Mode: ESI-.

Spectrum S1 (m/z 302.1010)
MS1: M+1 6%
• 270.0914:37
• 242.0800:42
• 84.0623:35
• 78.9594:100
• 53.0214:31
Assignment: Assigned ions: 242.0800 C7H17NO6P-, 78.9594 O3P-. Best ion formula, uncertain: C9H21NO8P-. Estimated probability 0.51. Elutes at 13.8 min. Energy setting: 53.

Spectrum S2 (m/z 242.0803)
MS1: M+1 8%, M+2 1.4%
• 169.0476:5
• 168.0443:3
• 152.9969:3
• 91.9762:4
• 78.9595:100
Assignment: Likely formula C7H18NO6P ([M-H]-, ion C7H17NO6P-). Estimated probability 0.82. Elutes at 13.9 min. Energy setting: 53.

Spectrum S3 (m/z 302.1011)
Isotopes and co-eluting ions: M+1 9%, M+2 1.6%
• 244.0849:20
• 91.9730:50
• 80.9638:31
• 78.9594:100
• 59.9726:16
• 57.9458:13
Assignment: Best ion formula, uncertain: C9H21NO8P-. This ion alone may not settle the call. Much of the strong signal is not assigned to this ion. Elutes at 13.9 min. Energy setting: 53.

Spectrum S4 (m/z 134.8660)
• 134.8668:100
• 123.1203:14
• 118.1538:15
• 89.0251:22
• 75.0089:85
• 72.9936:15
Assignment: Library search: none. No formula scored well. The spectrum may be mixed. Elutes at 14.0 min. Energy setting: 53.

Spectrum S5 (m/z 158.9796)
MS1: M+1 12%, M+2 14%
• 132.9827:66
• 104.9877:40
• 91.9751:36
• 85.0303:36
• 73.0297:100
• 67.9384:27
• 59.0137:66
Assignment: Reads as inorganic or metal-containing ion. A better scan would help confirm this. Estimated probability 0.78. Elutes at 14.8 min. Energy setting: 53.

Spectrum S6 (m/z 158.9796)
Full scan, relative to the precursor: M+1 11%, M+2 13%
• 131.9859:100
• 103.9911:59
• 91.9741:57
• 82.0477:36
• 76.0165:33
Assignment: Reads as inorganic or metal-containing ion. A better scan would help confirm this. Estimated probability 0.78. Elutes at 14.9 min. Energy setting: 53.

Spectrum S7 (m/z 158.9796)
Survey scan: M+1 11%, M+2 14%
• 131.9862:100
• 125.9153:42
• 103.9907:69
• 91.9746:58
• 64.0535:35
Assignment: Reads as inorganic or metal-containing ion. Estimated probability 0.65. Elutes at 15.7 min. Energy setting: 53.

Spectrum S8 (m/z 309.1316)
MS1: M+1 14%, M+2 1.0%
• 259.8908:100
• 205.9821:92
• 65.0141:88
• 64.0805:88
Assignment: Best ion formula, uncertain: C12H17N6O4-. This ion alone may not settle the call. Much of the strong signal is not assigned to this ion. Elutes at 16.2 min. Energy setting: 53.

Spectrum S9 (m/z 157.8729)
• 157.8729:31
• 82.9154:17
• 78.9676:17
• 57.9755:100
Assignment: Reads as inorganic or metal-containing ion. A better scan would help confirm this. Estimated probability 0.78. Elutes at 21.2 min. Energy setting: 53.

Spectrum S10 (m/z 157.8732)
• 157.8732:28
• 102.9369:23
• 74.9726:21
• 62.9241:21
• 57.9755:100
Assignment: Reads as inorganic or metal-containing ion. Estimated probability 0.65. Elutes at 26.0 min. Energy setting: 53.

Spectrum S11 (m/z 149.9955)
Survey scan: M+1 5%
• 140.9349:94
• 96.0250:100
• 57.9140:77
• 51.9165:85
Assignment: Reads as inorganic or metal-containing ion. Estimated probability 0.65. Elutes at 30.8 min. Energy setting: 53.

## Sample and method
Source: Rattus norvegicus
Mass spectrometer: Thermo Q Exactive Orbitrap
Material: serum
Treatment: vehicle (saline)
Time: 3 weeks treatment
Health: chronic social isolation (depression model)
Sample: group: Chronic social isolation; chromatography: HILIC; SeQuant ZIC-HILIC (150 x 2.1mm,5um)
Study: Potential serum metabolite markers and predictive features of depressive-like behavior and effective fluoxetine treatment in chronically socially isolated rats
